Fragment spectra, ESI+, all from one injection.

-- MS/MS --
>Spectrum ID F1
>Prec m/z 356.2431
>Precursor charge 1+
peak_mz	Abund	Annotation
60.0812	155	C3H10N+
67.0545	77	C5H7+
69.0703	66	C5H9+
79.0542	61	C6H7+
81.0701	82	C6H9+
83.0492	72	C5H7O+
85.0285	229	C4H5O2+
93.0700	113	C7H9+
95.0853	53	C7H11+
107.0856	96	C8H11+
109.1011	58	C8H13+
119.0854	42	C9H11+
135.1167	125	C10H15+
144.1016	37
145.0493	50	C6H9O4+
145.1007	35
147.1170	36
153.1274	1000	C10H17O+
154.1303	45
159.1167	38
213.1639	22
356.2421	783	precursor
Result: C19H34NO5+; most likely C19H33NO5 as [M+H]+. No structure assigned. Estimated probability 0.81. RT = 4.3 min

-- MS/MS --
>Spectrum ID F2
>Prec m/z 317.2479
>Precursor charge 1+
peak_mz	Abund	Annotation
60.0812	83
71.0858	39
77.0058	93
81.0700	51	C6H9+
85.0285	1000	C4H5O2+
85.1012	26
86.0318	92
87.0324	20
94.0321	75
95.0855	32
107.0855	19
109.1013	19
133.1013	27
135.1169	18
137.1324	50	C10H17+
144.1020	22
161.1323	23
257.1748	88
258.1779	27
281.2260	71	C21H29+ (2 H2O lost)
299.2360	55	C21H31O+ (H2O lost)
317.2503	130	precursor
Result: Ion formula probably C21H33O2+. This scan alone may not settle the call. Estimated probability 0.81. RT = 4.3 min.
Structure candidates for C21H32O2 [M+H]+, most likely first: 14% CC(=O)C1=CCC2C3CCC4CC(O)CCC4(C)C3CCC12C | 86% not listed

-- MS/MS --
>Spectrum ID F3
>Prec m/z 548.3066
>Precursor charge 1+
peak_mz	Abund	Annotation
76.0396	367
81.0699	420	C6H9+
85.0283	196	C4H5O2+
95.0856	312	C7H11+
107.0856	218	C8H11+
109.1014	235	C8H13+
117.0698	194	C9H9+
121.1012	208	C9H13+
133.0648	191	C9H9O+
135.1167	305	C10H15+
147.1169	278	C11H15+
153.1277	221	C10H17O+
159.1169	117	C12H15+
203.0344	227	C11H7O4+
214.9645	1000
232.9745	624
261.2224	185
279.2306	450	C18H31O2+
301.2158	299	C20H29O2+
336.2538	225	C20H34NO3+
354.2637	211	C20H36NO4+
485.1647	213
Result: Ion formula probably C26H46NO11+. This scan alone may not settle the call. Estimated probability 0.87. RT = 4.3 min

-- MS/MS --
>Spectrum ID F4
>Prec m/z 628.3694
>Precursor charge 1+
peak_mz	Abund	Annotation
76.0395	174	C2H6NO2+
109.1008	51	C8H13+
121.1013	28
133.1012	56	C10H13+
145.1016	28
158.0812	160	C7H12NO3+
159.1169	92	C12H15+
175.1483	24
199.1484	30
209.1324	182	C16H17+
211.1478	24
213.1632	124	C16H21+
227.1431	166	C16H19O+
227.1792	86	C17H23+
241.1944	33
319.2421	277	C24H31+
337.2523	563	C24H33O+
338.2558	31
412.2846	1000
413.2878	78
430.2939	302	C26H40NO4+
448.3061	77	C26H42NO5+
Result: C32H54NO11+; most likely C32H53NO11 as [M+H]+. No structure assigned. Estimated probability 0.96. RT = 4.2 min.
Structure candidates for C32H53NO11 [M+H]+, most likely first: 8% CC(CCC(=O)NCC(=O)O)C1CCC2C3C(O)CC4CC(OC5OC(CO)C(O)C(O)C5O)CCC4(C)C3CC(O)C12C (in silico) | 3% CC(CCC(=O)NCC(=O)O)C1CCC2C3C(O)CC4CC(O)CCC4(C)C3CC(OC3OC(CO)C(O)C(O)C3O)C12C (in silico) | 89% not listed

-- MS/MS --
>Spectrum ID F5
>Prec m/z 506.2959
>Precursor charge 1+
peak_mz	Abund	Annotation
57.0705	49	C4H9+
60.0812	96
61.0401	76
71.0858	54	C5H11+
81.0699	37
85.0285	1000	C4H5O2+
85.1013	56	C6H13+
95.0855	30
109.1010	36
114.0663	23
121.1011	25
123.1169	23
133.1012	45	C10H13+
141.0181	39
151.1116	34
259.2048	29
271.1896	213	C15H27O4+
277.2163	84	C18H29O2+
295.2268	24
330.2637	880	C18H36NO4+
331.2664	56
506.2959	131	precursor
Result: Ion formula probably C24H44NO10+. This scan alone may not settle the call. Estimated probability 0.76. RT = 4.3 min

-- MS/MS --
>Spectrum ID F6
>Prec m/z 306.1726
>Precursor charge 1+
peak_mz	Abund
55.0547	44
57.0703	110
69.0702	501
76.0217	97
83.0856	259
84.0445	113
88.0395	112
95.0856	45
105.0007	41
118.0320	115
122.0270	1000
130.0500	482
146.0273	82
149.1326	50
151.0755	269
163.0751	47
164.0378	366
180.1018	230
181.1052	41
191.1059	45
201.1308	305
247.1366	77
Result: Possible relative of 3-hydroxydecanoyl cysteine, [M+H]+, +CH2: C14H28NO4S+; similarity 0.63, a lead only. Candidate ion formulas, none certain: C14H28NO4S+, score 0.87. Top candidate: [M+H]+ of C14H27NO4S. Under C14H28NO4S+: peaks explained: 247.1366 C12H23O3S+, 201.1308 C11H21OS+, 191.1059 C12H15O2+, 164.0378 C5H10NO3S+, 163.0751 C10H11O2+, 151.0755 C9H11O2+, 149.1326 C11H17+, 146.0273 C5H8NO2S+, 130.0500 C5H8NO3+, 122.0270 C3H8NO2S+, 118.0320 C4H8NOS+, 105.0007 C3H5O2S+, 95.0856 C7H11+, 88.0395 C3H6NO2+, 84.0445 C4H6NO+, 83.0856 C6H11+, 76.0217 C2H6NS+, 69.0702 C5H9+, 57.0703 C4H9+, 55.0547 C4H7+. RT = 4.3 min

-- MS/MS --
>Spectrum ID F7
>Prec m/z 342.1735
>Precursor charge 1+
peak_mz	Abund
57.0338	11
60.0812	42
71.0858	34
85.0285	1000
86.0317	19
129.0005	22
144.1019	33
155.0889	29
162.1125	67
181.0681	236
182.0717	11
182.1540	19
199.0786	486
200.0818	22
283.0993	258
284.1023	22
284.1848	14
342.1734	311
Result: Candidate ion formulas, none certain: C17H28NO4S+, score 0.76. Top candidate: [M+H]+ of C17H27NO4S. Under C17H28NO4S+: fragment formulas: 283.0993 C14H19O4S+, 199.0786 C10H15O2S+, 181.0681 C10H13OS+, 162.1125 C7H16NO3+, 85.0285 C4H5O2+, 60.0812 C3H10N+. Mass differences fit C3H9N to 283.0993. RT = 4.3 min

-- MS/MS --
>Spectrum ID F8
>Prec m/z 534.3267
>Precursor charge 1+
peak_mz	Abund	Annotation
62.0604	770	C2H8NO+
67.0546	41	C5H7+
81.0700	95	C6H9+
95.0856	96	C7H11+
99.0804	36
107.0855	37
109.1013	63	C8H13+
112.0214	43
113.0960	40
121.1013	42	C9H13+
123.1165	32
135.1165	34
141.0181	68	C6H5O4+
147.1170	41	C11H15+
149.1320	32
228.1959	49	C13H26NO2+
240.1960	54	C14H26NO2+
279.2315	43	C18H31O2+
322.2737	1000	C20H36NO2+
323.2761	72
340.2845	344	C20H38NO3+
358.2953	209	C20H40NO4+
Result: C26H48NO10+; most likely C26H47NO10 as [M+H]+. No structure assigned. Estimated probability 0.79. RT = 4.3 min

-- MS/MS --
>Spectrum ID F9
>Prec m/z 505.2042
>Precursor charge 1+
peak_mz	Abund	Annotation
61.0400	104
81.0700	27
85.0285	99	C4H5O2+
95.0855	29
109.1012	30
123.1170	23
135.1168	23
141.0182	30
199.0210	51	C6H8NaO6+
233.0081	24
233.1539	54	C15H21O2+
245.1064	48
251.2003	25
269.1170	24
275.2005	29
277.2156	60	C18H29O2+
287.1269	68	C17H19O4+
328.2477	26
329.1722	1000	C18H26NaO4+
329.2302	26
330.1748	86
505.2043	262	precursor
Result: C24H34NaO10+; most likely C24H34O10 as [M+Na]+. No structure assigned. Estimated probability 0.80. RT = 4.3 min

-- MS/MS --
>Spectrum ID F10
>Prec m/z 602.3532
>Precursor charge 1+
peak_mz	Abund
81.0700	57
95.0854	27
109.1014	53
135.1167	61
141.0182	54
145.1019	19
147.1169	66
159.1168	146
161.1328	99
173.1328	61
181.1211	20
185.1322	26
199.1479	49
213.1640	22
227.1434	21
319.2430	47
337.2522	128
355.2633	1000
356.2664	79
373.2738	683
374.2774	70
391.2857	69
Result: Ion formula C30H52NO11+; adduct and structure open. Much of the strong signal is not assigned to this ion. RT = 4.3 min

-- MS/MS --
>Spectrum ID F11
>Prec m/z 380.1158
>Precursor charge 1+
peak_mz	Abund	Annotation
69.0702	236	C5H9+
84.0811	143	C5H10N+
86.0966	355	C5H12N+
95.0854	86	C7H11+
103.0390	29
112.0757	954	C6H10NO+
114.0660	28
121.0649	156	C8H9O+
141.0698	121	C11H9+
149.0600	73	C9H9O2+
164.1071	78	C10H14NO+
169.0648	433	C12H9O+
173.0600	123	C11H9O2+
187.0753	165	C12H11O2+
197.0598	227	C13H9O2+
197.0807	234	C10H13O4+
215.0704	1000	C13H11O3+
216.0740	30
295.0281	31
300.1587	617	C18H22NO3+ (SO3 lost)
301.1614	35
380.1171	209	precursor
Result: C18H22NO6S+; most likely C18H21NO6S as [M+H]+. No structure assigned. Estimated probability 0.71. RT = 4.3 min.
Structure candidates for C18H21NO6S [M+H]+, most likely first: 5% O=C(C=CC=CC=Cc1ccc(OS(=O)(=O)O)c(O)c1)N1CCCCC1 (in silico) | 5% O=C(C=CC=CC=Cc1ccc(O)c(OS(=O)(=O)O)c1)N1CCCCC1 (in silico) | 90% not listed

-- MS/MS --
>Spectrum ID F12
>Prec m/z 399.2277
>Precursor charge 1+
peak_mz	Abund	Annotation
59.0496	28
69.0702	37
81.0699	112	C6H9+
85.0285	208	C4H5O2+
95.0854	97	C7H11+
105.0700	69	C8H9+
107.0492	327	C7H7O+
107.0855	41	C8H11+
108.0807	163	C7H10N+
109.1011	103	C8H13+
114.0663	41
121.1012	72	C9H13+
123.1168	91	C9H15+
126.0915	28
133.1013	33
150.0913	138	C9H12NO+
161.1325	28
168.1019	1000	C9H14NO2+
223.1307	73
274.1433	119	C16H20NO3+
275.1744	139	C16H23N2O2+
293.1855	360	C16H25N2O3+
Result: C23H31N2O4+; most likely C23H30N2O4 as [M+H]+. No structure assigned. Estimated probability 0.79. RT = 4.3 min

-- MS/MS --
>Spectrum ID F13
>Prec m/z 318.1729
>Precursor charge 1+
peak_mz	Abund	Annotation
67.0546	310	C5H7+
69.0702	530	C5H9+
77.0058	685	C2H5OS+
81.0700	720	C6H9+
85.0285	606	C4H5O2+
86.0320	260
88.0395	688	C3H6NO2+
93.0700	280	C7H9+
94.0321	492	C2H8NOS+
95.0855	1000	C7H11+
96.0278	319
105.0700	269	C8H9+
107.0854	352	C8H11+
119.0855	384	C9H11+
121.1011	323	C9H13+
133.1012	282	C10H13+
135.1168	320	C10H15+
137.1325	775	C10H17+
161.1325	621	C12H17+
165.0909	305	C10H13O2+
169.1046	646	C10H17S+
229.1257	602	C12H21O2S+ (C3H7NO2 lost)
Result: C15H28NO4S+; most likely C15H27NO4S as [M+H]+. No structure assigned. Class: Carboxylic acids and derivatives. Estimated probability 0.73. RT = 4.3 min.
Structure candidates for C15H27NO4S [M+H]+, most likely first: 5% CCCCCCC=CCC(CC(=O)O)SCC(N)C(=O)O (in silico) | 5% CCCCCCCC1CC(SCC(N)C(=O)O)CC(=O)O1 (in silico) | 90% not listed

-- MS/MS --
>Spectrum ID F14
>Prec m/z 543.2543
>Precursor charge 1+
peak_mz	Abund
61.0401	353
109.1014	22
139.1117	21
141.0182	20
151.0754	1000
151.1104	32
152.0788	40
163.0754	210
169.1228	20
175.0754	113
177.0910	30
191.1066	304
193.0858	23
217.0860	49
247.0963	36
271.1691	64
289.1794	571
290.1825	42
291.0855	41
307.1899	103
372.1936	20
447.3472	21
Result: Candidate ion formulas, none certain: C25H39N2O11+, score 0.66. Under C25H39N2O11+: assigned ions: 307.1899 C18H27O4+, 291.0855 C15H15O6+, 289.1794 C18H25O3+, 271.1691 C18H23O2+, 217.0860 C13H13O3+, 191.1066 C12H15O2+, 175.0754 C11H11O2+, 163.0754 C10H11O2+, 151.0754 C9H11O2+. RT = 4.3 min

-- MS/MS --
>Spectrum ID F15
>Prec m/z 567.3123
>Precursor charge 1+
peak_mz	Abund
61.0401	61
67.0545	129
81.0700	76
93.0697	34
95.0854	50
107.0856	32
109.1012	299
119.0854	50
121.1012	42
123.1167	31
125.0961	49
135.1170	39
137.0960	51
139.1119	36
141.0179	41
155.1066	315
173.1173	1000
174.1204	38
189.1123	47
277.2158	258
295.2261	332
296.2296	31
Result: Candidate ion formulas, none certain: C25H47N2O12+, score 0.79; C28H48NaO10+, score 0.10; C37H43O5+, score 0.09. Top candidate: [M+NH4]+ of C25H43NO12. Under C25H47N2O12+: fragments: 295.2261 C18H31O3+, 277.2158 C18H29O2+, 189.1123 C9H17O4+, 173.1173 C9H17O3+, 155.1066 C9H15O2+, 141.0179 C6H5O4+, 137.0960 C9H13O+, 125.0961 C8H13O+, 121.1012 C9H13+, 119.0854 C9H11+, 109.1012 C8H13+, 95.0854 C7H11+, 81.0700 C6H9+, 67.0545 C5H7+. RT = 4.2 min

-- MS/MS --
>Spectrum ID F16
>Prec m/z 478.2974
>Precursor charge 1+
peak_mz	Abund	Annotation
61.0401	143
81.0701	126	C6H9+
93.0696	120	C7H9+
95.0854	208	C7H11+
107.0855	109	C8H11+
109.1013	88	C8H13+
121.1010	118	C9H13+
133.1011	138	C10H13+
135.1169	83	C10H15+
163.1483	108	C12H19+
177.1640	81	C13H21+
187.1478	137	C14H19+
189.1639	135	C14H21+
205.1577	130	C14H21O+
223.1689	363	C14H23O2+
224.1733	128
231.1748	87	C16H23O+
249.1855	134	C16H25O2+
380.3309	1000	C27H42N+ (H2O4S lost)
381.3358	107
398.3423	324	C27H44NO+ (SO3 lost)
478.2994	560	precursor
Result: Ion formula probably C27H44NO4S+. Estimated probability 0.57. RT = 4.2 min

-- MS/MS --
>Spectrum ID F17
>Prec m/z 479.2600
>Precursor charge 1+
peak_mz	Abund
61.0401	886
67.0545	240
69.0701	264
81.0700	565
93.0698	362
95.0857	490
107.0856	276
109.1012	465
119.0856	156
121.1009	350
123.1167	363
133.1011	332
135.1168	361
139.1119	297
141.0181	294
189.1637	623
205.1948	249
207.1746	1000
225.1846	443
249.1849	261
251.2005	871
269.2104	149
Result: Candidate ion formulas, none certain: C21H39N2O10+, score 0.33; C22H43N2O5S2+, score 0.09. By mass alone: 139.1119 C9H15O+, 135.1168 C10H15+, 133.1011 C10H13+, 123.1167 C9H15+, 121.1009 C9H13+, 119.0856 C9H11+, 109.1012 C8H13+, 107.0856 C8H11+, 95.0857 C7H11+, 93.0698 C7H9+, 81.0700 C6H9+, 69.0701 C5H9+, 67.0545 C5H7+. RT = 4.3 min

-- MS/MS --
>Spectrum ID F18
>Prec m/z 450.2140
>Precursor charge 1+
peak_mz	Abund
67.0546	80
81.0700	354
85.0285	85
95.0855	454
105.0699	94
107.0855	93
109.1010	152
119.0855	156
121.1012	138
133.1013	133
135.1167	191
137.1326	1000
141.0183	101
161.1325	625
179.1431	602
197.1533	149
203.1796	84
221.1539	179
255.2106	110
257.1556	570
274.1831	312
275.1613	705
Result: Mass differences fit C6H8O6 to 274.1831. By mass alone: 161.1325 C12H17+, 141.0183 C6H5O4+, 137.1326 C10H17+, 135.1167 C10H15+, 133.1013 C10H13+, 121.1012 C9H13+, 119.0855 C9H11+, 109.1010 C8H13+, 107.0855 C8H11+, 105.0699 C8H9+, 95.0855 C7H11+, 85.0285 C4H5O2+, 81.0700 C6H9+, 67.0546 C5H7+. RT = 4.2 min

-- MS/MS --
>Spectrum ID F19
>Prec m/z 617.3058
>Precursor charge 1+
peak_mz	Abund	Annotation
54.9180	22
64.9791	28
85.0285	43	C4H5O2+
95.0856	33
161.0711	152	C9H9N2O+
167.8632	29
175.0873	51	C10H11N2O+
177.1017	32
197.0810	65	C10H13O4+
198.0843	37
368.3052	29
387.2417	120	C26H31N2O+
405.2530	566	C26H33N2O2+
406.2560	36
423.2646	1000	C26H35N2O3+
424.2666	162
441.2746	667	C26H37N2O4+
442.2764	49
Result: Ion formula probably C32H45N2O10+. Estimated probability 0.55. RT = 4.3 min

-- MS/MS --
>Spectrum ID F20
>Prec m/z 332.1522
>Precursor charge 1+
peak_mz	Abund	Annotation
67.0545	38
76.0217	102	C2H6NS+
81.0700	49	C6H9+
91.0542	17
93.0699	15
105.0005	20
105.0699	30
107.0855	51	C8H11+
109.1012	166	C8H13+
118.0321	114	C4H8NOS+
122.0270	1000	C3H8NO2S+
123.0302	14
123.1171	25
130.0501	13
133.1010	83	C10H13+
146.0269	110	C5H8NO2S+
149.0598	63	C9H9O2+
151.1115	28
164.0376	476	C5H10NO3S+
253.1945	17
254.1993	17
271.2050	26
Result: C15H26NO5S+; most likely C15H25NO5S as [M+H]+. No structure assigned. Class: Carboxylic acids and derivatives. Estimated probability 0.90. RT = 4.3 min

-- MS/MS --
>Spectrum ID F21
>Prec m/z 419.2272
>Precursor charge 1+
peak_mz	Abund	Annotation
67.0547	179	C5H7+
69.0702	131	C5H9+
81.0700	412	C6H9+
83.0856	214	C6H11+
93.0698	96	C7H9+
95.0856	597	C7H11+
97.1012	287	C7H13+
107.0856	147	C8H11+
109.1012	454	C8H13+
119.0855	119	C9H11+
121.1017	122	C9H13+
123.1168	370	C9H15+
133.1013	225	C10H13+
137.0961	126	C9H13O+
147.1172	121	C11H15+
179.1797	354	C13H23+
189.1638	790	C14H21+
197.1900	272	C13H25O+
207.1745	1000	C14H23O+
208.1781	93
225.1850	462	C14H25O2+
243.1960	104	C14H27O3+
Result: C20H35O9+; most likely C20H34O9 as [M+H]+. No structure assigned. Estimated probability 0.86. RT = 4.2 min

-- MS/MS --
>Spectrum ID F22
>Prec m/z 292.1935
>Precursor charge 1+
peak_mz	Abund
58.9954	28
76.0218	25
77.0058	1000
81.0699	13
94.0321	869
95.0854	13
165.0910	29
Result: Candidate ion formulas, none certain: C14H30NO3S+, score 0.86. Top candidate: [M+H]+ of C14H29NO3S. Under C14H30NO3S+: main product ions: 94.0321 C2H8NOS+, 77.0058 C2H5OS+. RT = 4.2 min

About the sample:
Species: Homo sapiens
Instrument: Q Exactive
Preparation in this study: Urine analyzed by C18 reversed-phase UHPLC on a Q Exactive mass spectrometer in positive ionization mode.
Method: C18 RP-UHPLC positive mode, Q Exactive
Material: urine
Clinical group: healthy
Study: SEED Grants - - Urine
